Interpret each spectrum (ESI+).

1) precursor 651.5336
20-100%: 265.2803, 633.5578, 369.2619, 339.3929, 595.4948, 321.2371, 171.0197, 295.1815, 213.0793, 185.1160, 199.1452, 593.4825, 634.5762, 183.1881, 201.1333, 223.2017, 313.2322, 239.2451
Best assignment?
Ion formula probably C43H71O4+. This scan alone may not settle the call. Much of the strong signal is not assigned to this ion. Observed at 2794 s.

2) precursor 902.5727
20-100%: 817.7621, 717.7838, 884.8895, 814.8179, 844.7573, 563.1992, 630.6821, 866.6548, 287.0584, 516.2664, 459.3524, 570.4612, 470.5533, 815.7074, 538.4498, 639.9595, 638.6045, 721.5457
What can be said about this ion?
Ion formula probably C47H85NO13P+. This scan alone may not settle the call. Observed at 2797 s.

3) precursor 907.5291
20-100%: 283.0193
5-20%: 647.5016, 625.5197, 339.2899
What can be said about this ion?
C47H81NaO13P+; most likely C47H81O13P as [M+Na]+. No structure assigned. This scan alone may not settle the call. Observed at 2799 s.

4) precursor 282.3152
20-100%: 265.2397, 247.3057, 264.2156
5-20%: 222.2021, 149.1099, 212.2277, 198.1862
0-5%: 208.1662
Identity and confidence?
Ion formula probably C19H40N+. This scan alone may not settle the call. Much of the strong signal is not assigned to this ion. Observed at 2808 s.

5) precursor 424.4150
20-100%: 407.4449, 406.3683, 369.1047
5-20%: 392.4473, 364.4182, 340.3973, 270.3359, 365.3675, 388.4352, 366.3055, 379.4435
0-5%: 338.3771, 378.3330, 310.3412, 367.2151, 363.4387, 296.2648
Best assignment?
Ion formula C27H54NO2+; adduct and structure open. This scan alone may not settle the call. Much of the strong signal is not assigned to this ion. Observed at 2836 s.

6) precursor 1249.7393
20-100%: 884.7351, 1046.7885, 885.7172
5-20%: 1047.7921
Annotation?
Tentatively CCCCCCCCCCCCCC=CC(O)C(COC1OC(CO)C(OC2OC(CO)C(OC3OC(CO)C(O)C(O)C3NC(C)=O)C(OC3OC(CO)C(O)C(O)C3O)C2O)C(O)C1O)NC(=O)CCCCCCCCCCCCCCC or a related isomer (C60H110N2O23, [M+Na]+). Class: Sphingolipids. This scan alone may not settle the call. Observed at 2855 s.

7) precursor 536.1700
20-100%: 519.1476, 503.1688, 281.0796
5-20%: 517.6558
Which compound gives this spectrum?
Reads as siloxane background ion. This scan alone may not settle the call. Observed at 2859 s.

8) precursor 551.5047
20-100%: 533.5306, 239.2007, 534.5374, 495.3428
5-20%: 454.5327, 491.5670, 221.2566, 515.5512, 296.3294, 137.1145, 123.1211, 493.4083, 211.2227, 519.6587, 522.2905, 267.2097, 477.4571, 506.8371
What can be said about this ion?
Ion formula C35H67O4+; adduct and structure open. This scan alone may not settle the call. Observed at 2902 s.

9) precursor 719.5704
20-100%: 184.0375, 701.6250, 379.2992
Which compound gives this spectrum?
Ion formula probably C39H80N2O7P+. This scan alone may not settle the call. Observed at 2917 s.
Peak formulas, by exact mass: 184.0375 C4H11NO5P+

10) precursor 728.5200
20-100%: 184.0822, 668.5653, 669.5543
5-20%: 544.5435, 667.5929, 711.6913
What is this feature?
Ion formula probably C40H75NO8P+. This scan alone may not settle the call. Observed at 2922 s.

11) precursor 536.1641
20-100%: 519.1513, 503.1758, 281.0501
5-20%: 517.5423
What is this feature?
Reads as siloxane background ion. This scan alone may not settle the call. Observed at 2932 s.

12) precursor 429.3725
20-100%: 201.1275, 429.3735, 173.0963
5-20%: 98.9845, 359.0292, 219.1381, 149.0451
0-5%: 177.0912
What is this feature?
Ion formula probably C29H49O2+. Observed at 2957 s.
Peak formulas, by exact mass: 429.3735 precursor | 219.1381 C14H19O2+ | 201.1275 C14H17O+ | 177.0912 C11H13O2+ | 173.0963 C12H13O+
Possible structures for C29H48O2 [M+H]+ (probability): Cc1c(C)c2c(c(C)c1O)C=CC(C)(CCCC(C)CCCC(C)CCCC(C)C)O2 (10%) | other (90%)

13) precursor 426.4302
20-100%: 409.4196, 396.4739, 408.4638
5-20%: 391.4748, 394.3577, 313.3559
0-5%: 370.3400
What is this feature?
Ion formula probably C27H56NO2+. This scan alone may not settle the call. Much of the strong signal is not assigned to this ion. Observed at 2959 s.

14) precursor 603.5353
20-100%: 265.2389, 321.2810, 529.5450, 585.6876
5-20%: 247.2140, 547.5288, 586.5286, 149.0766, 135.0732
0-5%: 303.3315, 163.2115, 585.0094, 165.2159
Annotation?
Ion formula probably C39H71O4+. This scan alone may not settle the call. Observed at 2975 s.

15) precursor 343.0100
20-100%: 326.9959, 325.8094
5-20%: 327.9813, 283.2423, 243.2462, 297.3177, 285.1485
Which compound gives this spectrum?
Reads as inorganic or metal-containing ion. This scan alone may not settle the call. Observed at 2989 s.

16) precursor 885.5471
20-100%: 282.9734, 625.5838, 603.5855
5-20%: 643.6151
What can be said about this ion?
Ion formula probably C45H83NaO13P+. This scan alone may not settle the call. Observed at 2994 s.

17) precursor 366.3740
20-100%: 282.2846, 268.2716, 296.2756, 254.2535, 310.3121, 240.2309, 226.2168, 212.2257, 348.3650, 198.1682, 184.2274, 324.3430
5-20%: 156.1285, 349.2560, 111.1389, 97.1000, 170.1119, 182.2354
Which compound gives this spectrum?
Mass differences fit H2O to 348.3650, C4H8 to 310.3121. By mass alone: 97.1000 C7H13+. No formula scored well. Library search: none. Observed at 3003 s.

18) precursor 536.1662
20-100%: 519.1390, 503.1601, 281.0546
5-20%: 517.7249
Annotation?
Reads as siloxane background ion. This scan alone may not settle the call. Observed at 3004 s.

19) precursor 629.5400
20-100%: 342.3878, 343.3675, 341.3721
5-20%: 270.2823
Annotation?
Ion formula probably C41H71O4+. What was isolated is the M+2 isotope of that ion. Observed at 3016 s.

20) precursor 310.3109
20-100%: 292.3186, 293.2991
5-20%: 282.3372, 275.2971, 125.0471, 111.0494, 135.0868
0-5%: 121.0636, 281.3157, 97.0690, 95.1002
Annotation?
Ion formula C20H40NO+; adduct and structure open. This scan alone may not settle the call. Much of the strong signal is not assigned to this ion. Observed at 3018 s.

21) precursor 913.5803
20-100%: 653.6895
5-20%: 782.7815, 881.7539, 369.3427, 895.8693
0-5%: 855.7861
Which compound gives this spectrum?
Ion formula C49H86O13P+; adduct and structure open. This scan alone may not settle the call. Much of the strong signal is not assigned to this ion. Observed at 3060 s.

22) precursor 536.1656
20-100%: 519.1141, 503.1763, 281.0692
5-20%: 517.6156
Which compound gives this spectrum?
Reads as siloxane background ion. This scan alone may not settle the call. Observed at 3068 s.

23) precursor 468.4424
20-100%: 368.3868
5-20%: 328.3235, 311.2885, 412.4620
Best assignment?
Ion formula probably C29H58NO3+. Observed at 3078 s.
Peak formulas, by exact mass: 368.3868 C24H50NO+ | 328.3235 C20H42NO2+

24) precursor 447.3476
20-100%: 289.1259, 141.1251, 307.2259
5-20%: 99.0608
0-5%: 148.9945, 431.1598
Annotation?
Ion formula probably C28H47O4+. This scan alone may not settle the call. Much of the strong signal is not assigned to this ion. Observed at 3085 s.

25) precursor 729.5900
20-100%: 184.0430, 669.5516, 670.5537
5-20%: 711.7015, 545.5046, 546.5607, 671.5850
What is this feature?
Formula candidates: C41H82N2O6P+ 0.18. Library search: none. Observed at 3093 s.

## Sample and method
Organism or sample type: Homo sapiens
Acquired on: LTQ Orbitrap Velos
Study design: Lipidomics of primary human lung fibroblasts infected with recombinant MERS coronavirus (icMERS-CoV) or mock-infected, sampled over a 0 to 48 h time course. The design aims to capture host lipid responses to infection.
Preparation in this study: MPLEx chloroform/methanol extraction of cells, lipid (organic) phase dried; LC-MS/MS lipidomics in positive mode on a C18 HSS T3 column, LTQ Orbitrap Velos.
Material: primary lung fibroblasts
Time: 12 h
Method: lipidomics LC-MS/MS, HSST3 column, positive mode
Treatment: icMERS-CoV infection
Data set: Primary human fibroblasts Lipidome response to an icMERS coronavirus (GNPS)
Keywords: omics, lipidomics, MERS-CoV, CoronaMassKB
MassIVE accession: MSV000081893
